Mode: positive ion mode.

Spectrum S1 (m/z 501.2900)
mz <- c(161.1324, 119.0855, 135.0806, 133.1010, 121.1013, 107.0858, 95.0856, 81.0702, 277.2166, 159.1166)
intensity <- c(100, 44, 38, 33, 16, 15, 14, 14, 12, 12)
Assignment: By mass alone: 161.1324 C12H17+, 159.1166 C12H15+, 133.1010 C10H13+, 121.1013 C9H13+, 119.0855 C9H11+, 107.0858 C8H11+, 95.0856 C7H11+, 81.0702 C6H9+. No confident formula. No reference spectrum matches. RT 310 s.

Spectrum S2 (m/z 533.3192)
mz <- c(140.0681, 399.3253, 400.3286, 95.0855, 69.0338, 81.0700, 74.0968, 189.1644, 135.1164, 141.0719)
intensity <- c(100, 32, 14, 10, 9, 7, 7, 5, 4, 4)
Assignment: By mass alone: 95.0855 C7H11+, 81.0700 C6H9+, 74.0968 C4H12N+, 69.0338 C4H5O+. No confident formula. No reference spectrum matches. RT 297 s.

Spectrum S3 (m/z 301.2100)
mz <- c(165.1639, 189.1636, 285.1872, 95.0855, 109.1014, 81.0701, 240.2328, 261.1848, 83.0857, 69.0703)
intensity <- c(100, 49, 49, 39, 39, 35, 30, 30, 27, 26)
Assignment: By mass alone: 95.0855 C7H11+, 83.0857 C6H11+, 81.0701 C6H9+, 69.0703 C5H9+. No confident formula. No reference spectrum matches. RT 264 s.

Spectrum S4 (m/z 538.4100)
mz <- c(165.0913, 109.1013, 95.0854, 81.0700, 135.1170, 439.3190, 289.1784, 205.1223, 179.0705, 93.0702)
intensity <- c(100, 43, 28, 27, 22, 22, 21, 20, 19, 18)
ion <- c("C10H13O2+", "C8H13+", "C7H11+", "C6H9+", "C10H15+", "C29H43O3+ (loss of C2H13NO3)", "C18H25O3+", "C13H17O2+", "C10H11O3+", "C7H9+")
Assignment: Ion formula probably C31H56NO6+. (p = 0.54). RT 303 s.

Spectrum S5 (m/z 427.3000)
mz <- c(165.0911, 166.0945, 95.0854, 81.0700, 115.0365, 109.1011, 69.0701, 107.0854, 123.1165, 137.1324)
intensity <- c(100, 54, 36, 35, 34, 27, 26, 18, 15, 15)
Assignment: By mass alone: 137.1324 C10H17+, 123.1165 C9H15+, 109.1011 C8H13+, 107.0854 C8H11+, 95.0854 C7H11+, 81.0700 C6H9+, 69.0701 C5H9+. No confident formula. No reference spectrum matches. RT 313 s.

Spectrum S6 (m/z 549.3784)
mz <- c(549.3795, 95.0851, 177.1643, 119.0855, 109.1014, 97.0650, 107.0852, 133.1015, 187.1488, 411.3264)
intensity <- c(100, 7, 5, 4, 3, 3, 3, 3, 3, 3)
ion <- c("precursor", "C7H11+", "C13H21+", "C9H11+", "C8H13+", "C6H9O+", "C8H11+", "C10H13+", "C14H19+", "C28H43O2+")
Assignment: Ion formula probably C32H53O7+. (p = 0.66). RT 240 s.

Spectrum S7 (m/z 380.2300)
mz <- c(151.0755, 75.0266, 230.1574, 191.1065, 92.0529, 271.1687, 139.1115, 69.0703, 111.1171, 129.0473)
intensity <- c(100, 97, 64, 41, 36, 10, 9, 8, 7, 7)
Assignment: By mass alone: 111.1171 C8H15+, 69.0703 C5H9+. No confident formula. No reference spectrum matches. RT 286 s.

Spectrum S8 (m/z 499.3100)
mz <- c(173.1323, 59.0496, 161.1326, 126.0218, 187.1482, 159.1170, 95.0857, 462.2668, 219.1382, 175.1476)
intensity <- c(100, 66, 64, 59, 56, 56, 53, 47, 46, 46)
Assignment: By mass alone: 173.1323 C13H17+, 161.1326 C12H17+, 159.1170 C12H15+, 95.0857 C7H11+, 59.0496 C3H7O+. No confident formula. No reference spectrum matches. RT 246 s.

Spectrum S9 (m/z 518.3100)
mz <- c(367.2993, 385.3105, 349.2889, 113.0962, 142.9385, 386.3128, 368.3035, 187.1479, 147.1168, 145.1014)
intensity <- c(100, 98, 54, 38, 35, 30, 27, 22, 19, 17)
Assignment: Ion formula C26H48NO7S+; adduct and structure open. RT 259 s.

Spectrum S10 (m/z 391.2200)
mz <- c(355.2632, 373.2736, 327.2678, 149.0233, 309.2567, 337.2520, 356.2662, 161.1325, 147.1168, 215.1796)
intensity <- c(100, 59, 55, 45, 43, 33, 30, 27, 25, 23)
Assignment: By mass alone: 161.1325 C12H17+, 147.1168 C11H15+. No confident formula. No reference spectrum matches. RT 273 s.

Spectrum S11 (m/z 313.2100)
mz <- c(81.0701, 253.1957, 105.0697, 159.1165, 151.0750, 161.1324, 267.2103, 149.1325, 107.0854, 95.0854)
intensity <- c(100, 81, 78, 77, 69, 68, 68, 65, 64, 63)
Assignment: By mass alone: 161.1324 C12H17+, 107.0854 C8H11+, 105.0697 C8H9+, 95.0854 C7H11+, 81.0701 C6H9+. No confident formula. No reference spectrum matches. RT 215 s.

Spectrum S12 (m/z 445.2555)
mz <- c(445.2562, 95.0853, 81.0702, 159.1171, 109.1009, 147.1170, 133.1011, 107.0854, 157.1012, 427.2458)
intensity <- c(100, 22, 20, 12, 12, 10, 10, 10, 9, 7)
ion <- c("precursor", "C7H11+", "C6H9+", "C12H15+", "C8H13+", "C11H15+", "C10H13+", "C8H11+", "C12H13+", "C24H36NaO5+ (loss of H2O)")
Assignment: C24H38NaO6+; most likely C24H38O6 as [M+Na]+. No structure assigned. This ion alone may not settle the call. (p = 0.88). RT 255 s.

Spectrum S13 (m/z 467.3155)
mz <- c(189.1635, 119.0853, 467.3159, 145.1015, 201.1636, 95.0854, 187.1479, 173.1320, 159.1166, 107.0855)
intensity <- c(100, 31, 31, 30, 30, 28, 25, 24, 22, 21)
ion <- c("C14H21+", "C9H11+", "precursor", "C11H13+", "C15H21+", "C7H11+", "C14H19+", "C13H17+", "C12H15+", "C8H11+")
Assignment: Ion formula probably C30H43O4+. A better scan would help confirm this. (p = 0.87). RT 276 s.

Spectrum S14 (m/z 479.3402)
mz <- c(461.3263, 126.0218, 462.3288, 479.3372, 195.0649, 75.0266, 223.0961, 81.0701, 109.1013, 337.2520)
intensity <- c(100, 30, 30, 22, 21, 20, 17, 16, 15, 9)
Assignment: By mass alone: 109.1013 C8H13+, 81.0701 C6H9+. No confident formula. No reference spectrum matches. RT 265 s.

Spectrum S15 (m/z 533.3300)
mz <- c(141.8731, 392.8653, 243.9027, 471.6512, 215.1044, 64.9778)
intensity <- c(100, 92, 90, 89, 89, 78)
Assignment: Ion formula probably C25H50NaO10+. This ion alone may not settle the call. RT 277 s.

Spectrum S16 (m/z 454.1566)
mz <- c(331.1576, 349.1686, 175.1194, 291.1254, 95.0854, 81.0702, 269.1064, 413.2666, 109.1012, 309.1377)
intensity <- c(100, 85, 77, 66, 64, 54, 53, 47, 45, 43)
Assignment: By mass alone: 109.1012 C8H13+, 95.0854 C7H11+, 81.0702 C6H9+. No confident formula. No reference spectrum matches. RT 228 s.

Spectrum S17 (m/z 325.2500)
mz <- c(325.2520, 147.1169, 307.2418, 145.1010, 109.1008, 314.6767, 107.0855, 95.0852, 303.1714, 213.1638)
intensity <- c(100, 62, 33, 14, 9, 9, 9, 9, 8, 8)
ion <- c("precursor", "C11H15+", "C23H31+ (loss of H2O)", "C11H13+", "C8H13+", NA, "C8H11+", "C7H11+", NA, "C16H21+")
Assignment: Ion formula probably C23H33O+. A better scan would help confirm this. (p = 0.63). RT 290 s.

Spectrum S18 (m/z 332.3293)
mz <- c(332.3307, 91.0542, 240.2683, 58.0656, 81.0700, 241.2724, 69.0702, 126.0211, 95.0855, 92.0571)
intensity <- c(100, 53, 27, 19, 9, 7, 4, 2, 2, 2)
ion <- c("precursor", "C7H7+", "C16H34N+ (loss of C7H8)", "C3H8N+", "C6H9+", NA, "C5H9+", NA, "C7H11+", NA)
Assignment: [M]+ of C23H42N; probably Benzyl-dimethyl-tetradecylammonium, CCCCCCCCCCCCCC[N+](C)(C)Cc1ccccc1 or a near isomer. Likely class: Benzene and substituted derivatives. (p = 0.80). RT 308 s.
Ranked candidates for C23H42N [M]+: Benzyl-dimethyl-tetradecylammonium, CCCCCCCCCCCCCC[N+](C)(C)Cc1ccccc1 (0.80); none of these (0.20)

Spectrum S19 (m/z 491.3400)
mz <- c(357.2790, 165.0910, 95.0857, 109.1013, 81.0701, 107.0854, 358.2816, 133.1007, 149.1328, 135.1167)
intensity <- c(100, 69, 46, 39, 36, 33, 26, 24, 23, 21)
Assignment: By mass alone: 149.1328 C11H17+, 135.1167 C10H15+, 133.1007 C10H13+, 109.1013 C8H13+, 107.0854 C8H11+, 95.0857 C7H11+, 81.0701 C6H9+. No confident formula. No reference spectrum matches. RT 297 s.

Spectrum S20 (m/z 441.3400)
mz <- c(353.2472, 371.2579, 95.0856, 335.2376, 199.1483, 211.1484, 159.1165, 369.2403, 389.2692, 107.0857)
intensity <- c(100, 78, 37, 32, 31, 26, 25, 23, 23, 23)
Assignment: By mass alone: 159.1165 C12H15+, 107.0857 C8H11+, 95.0856 C7H11+. No confident formula. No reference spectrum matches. RT 212 s.

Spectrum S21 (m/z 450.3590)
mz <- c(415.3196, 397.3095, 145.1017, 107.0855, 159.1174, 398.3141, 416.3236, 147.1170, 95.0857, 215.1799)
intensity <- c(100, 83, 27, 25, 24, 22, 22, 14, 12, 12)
ion <- c("C27H43O3+ (loss of H2O + NH3)", "C27H41O2+ (loss of 2 H2O + NH3)", "C11H13+", "C8H11+", "C12H15+", NA, NA, "C11H15+", "C7H11+", "C16H23+")
Assignment: C27H48NO4+; most likely C27H44O4 as [M+NH4]+. No structure assigned. Likely class: Steroids and steroid derivatives. (p = 0.86). RT 271 s.
Ranked candidates for C27H44O4 [M+NH4]+: 3beta,7alpha-Dihydroxy-5-cholestenoate, CC(CCCC(C)C1CCC2C3C(O)C=C4CC(O)CCC4(C)C3CCC12C)C(=O)O (0.17); CC(CCCC(C)C1CCC2C3=CCC4CC(O)CCC4(C)C3CC(O)C21C)C(=O)O (in silico) (0.03); none of these (0.80)

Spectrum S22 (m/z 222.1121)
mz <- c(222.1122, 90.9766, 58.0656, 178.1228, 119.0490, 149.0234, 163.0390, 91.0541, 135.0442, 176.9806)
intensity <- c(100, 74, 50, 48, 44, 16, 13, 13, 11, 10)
ion <- c("precursor", NA, "C3H8N+", "C11H16NO+ (loss of CO2)", "C8H7O+", "C8H5O3+ (loss of C4H11N)", "C9H7O3+ (loss of C3H9N)", "C7H7+", "C8H7O2+ (loss of C4H9NO)", NA)
Assignment: Ion formula C12H16NO3+; adduct and structure open. (p = 1.00). RT 273 s.
Ranked candidates for C12H16NO3 [M]+: C[N+](C)(C)CC(=O)c1ccc(C(=O)O)cc1 (in silico) (0.09); C[N+](C)(C)C(C(=O)O)C(=O)c1ccccc1 (in silico) (0.07); none of these (0.84)

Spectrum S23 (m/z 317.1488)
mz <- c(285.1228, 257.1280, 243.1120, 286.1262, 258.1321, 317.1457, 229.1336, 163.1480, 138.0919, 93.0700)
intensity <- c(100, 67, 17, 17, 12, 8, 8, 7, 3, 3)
ion <- c("C16H17N2O3+ (loss of CH4O)", "C15H17N2O2+ (loss of C2H4O2)", "C14H15N2O2+ (loss of C3H6O2)", NA, NA, NA, "C14H17N2O+ (loss of C3H4O3)", NA, NA, NA)
Assignment: C17H21N2O4+; most likely C17H20N2O4 as [M+H]+. No structure assigned. (p = 0.87). RT 213 s.

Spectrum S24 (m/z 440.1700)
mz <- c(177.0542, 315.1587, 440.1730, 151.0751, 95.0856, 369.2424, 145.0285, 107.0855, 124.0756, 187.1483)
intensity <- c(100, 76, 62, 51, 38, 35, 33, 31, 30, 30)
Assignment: Formula candidates: C24H26NO7+ 0.53. Under C24H26NO7+: main product ions: 315.1587 C19H23O4+, 187.1483 C14H19+, 177.0542 C10H9O3+, 151.0751 C9H11O2+, 145.0285 C9H5O2+, 124.0756 C7H10NO+, 107.0855 C8H11+, 95.0856 C7H11+. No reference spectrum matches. RT 228 s.

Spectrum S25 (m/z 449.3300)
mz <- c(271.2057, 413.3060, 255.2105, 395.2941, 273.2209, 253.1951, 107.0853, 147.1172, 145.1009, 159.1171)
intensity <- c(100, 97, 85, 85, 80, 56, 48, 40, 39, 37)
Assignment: By mass alone: 159.1171 C12H15+, 147.1172 C11H15+, 145.1009 C11H13+, 107.0853 C8H11+. No confident formula. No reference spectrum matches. RT 239 s.

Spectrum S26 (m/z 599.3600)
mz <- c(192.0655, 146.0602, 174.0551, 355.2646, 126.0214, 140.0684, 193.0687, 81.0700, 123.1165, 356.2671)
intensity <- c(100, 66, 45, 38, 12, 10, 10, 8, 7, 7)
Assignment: By mass alone: 123.1165 C9H15+, 81.0700 C6H9+. No confident formula. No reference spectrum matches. RT 302 s.

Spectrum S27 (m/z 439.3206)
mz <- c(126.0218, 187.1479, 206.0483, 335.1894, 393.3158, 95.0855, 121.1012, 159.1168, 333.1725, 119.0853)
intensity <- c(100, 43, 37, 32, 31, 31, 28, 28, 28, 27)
ion <- c(NA, "C14H19+", NA, NA, "C28H41O+ (loss of CH2O2)", "C7H11+", "C9H13+", "C12H15+", NA, "C9H11+")
Assignment: Ion formula C29H43O3+; adduct and structure open. (p = 1.00). RT 246 s.

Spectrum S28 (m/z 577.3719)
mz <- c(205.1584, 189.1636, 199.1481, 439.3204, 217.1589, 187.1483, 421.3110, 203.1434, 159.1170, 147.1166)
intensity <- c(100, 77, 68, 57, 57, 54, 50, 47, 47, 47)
ion <- c("C14H21O+", "C14H21+", "C15H19+", "C29H43O3+", "C15H21O+", "C14H19+", NA, "C14H19O+", "C12H15+", "C11H15+")
Assignment: Ion formula probably C33H53O8+. (p = 0.65). RT 223 s.

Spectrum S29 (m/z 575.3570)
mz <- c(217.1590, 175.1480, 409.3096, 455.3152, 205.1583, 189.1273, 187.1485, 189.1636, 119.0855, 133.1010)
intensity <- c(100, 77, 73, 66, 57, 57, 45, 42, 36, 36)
ion <- c("C15H21O+", "C13H19+", "C28H41O2+", "C29H43O4+", "C14H21O+", "C13H17O+", "C14H19+", "C14H21+", "C9H11+", "C10H13+")
Assignment: C33H51O8+; most likely C33H50O8 as [M+H]+. No structure assigned. (p = 0.90). RT 245 s.

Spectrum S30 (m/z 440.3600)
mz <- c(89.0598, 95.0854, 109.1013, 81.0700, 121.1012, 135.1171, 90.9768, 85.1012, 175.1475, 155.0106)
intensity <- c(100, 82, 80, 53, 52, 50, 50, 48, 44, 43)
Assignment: By mass alone: 135.1171 C10H15+, 121.1012 C9H13+, 109.1013 C8H13+, 95.0854 C7H11+, 89.0598 C4H9O2+, 85.1012 C6H13+, 81.0700 C6H9+. Often a marker: 89.0598 (polyethylene glycol unit); isomers are possible. No confident formula. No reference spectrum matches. RT 308 s.

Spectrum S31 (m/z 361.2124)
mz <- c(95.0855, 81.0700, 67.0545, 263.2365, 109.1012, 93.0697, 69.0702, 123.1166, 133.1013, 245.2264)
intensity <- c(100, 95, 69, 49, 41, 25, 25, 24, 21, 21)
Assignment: Mass differences fit H3PO4 to 263.2365. By mass alone: 133.1013 C10H13+, 123.1166 C9H15+, 109.1012 C8H13+, 95.0855 C7H11+, 93.0697 C7H9+, 81.0700 C6H9+, 69.0702 C5H9+, 67.0545 C5H7+. Formula candidates: C20H29N2O4+ 0.33. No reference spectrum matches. RT 275 s.

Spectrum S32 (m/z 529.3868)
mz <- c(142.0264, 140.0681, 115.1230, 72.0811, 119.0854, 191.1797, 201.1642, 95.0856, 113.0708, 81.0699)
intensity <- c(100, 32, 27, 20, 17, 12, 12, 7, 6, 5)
ion <- c("C6H6O4+•", NA, NA, NA, "C9H11+", "C14H23+", "C15H21+", "C7H11+", NA, "C6H9+")
Assignment: Ion formula probably C33H53O5+. (p = 0.52). RT 289 s.
Ranked candidates for C33H52O5 [M+H]+: COC(=O)C12CCC(C)(C)CC1C13OC1CC1C4(C)CCC(OC(C)=O)C(C)(C)C4CCC1(C)C3(C)CC2 (0.15); none of these (0.85)

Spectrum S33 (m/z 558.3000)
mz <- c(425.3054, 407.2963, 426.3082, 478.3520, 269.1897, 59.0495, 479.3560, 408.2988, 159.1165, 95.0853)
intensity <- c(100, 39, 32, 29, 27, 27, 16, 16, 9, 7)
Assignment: By mass alone: 159.1165 C12H15+, 95.0853 C7H11+, 59.0495 C3H7O+. No confident formula. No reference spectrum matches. RT 269 s.

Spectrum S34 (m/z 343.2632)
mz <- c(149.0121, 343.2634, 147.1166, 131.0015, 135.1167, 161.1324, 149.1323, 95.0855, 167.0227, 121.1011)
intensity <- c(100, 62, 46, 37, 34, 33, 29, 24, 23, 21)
ion <- c(NA, "precursor", "C11H15+", NA, "C10H15+", "C12H17+", "C11H17+", "C7H11+", NA, "C9H13+")
Assignment: Ion formula C23H35O2+; adduct and structure open. Likely class: Steroids and steroid derivatives. (p = 0.99). RT 234 s.
Ranked candidates for C23H38O4 [M+H-2H2O]+: CC(CCC(=O)O)C1CCC2C3C(O)CC4CC(O)CCC4C3CCC12C (0.10); CC(CCC(=O)O)C1CCC2C3CCC4CC(O)CCC4(C)C3CC(O)C12 (0.05); CC(CCC(=O)O)C1CCC2C1CCC1C2C(O)CC2CC(O)CCC21C (0.04); none of these (0.81)

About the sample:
Organism: Mus musculus
MS platform: Q Exactive
Preparation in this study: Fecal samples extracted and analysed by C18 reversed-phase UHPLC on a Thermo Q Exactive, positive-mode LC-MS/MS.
Time: before sleep disruption
Medium: high-fat diet
Material: feces
Latitude and longitude as deposited: 42.06 N, 87.67 W
Method: C18 RP UHPLC, Q Exactive, positive mode
Strain: C57BL/6N
Treatment: control (no sleep disruption)
Study: ONR MouseStudy
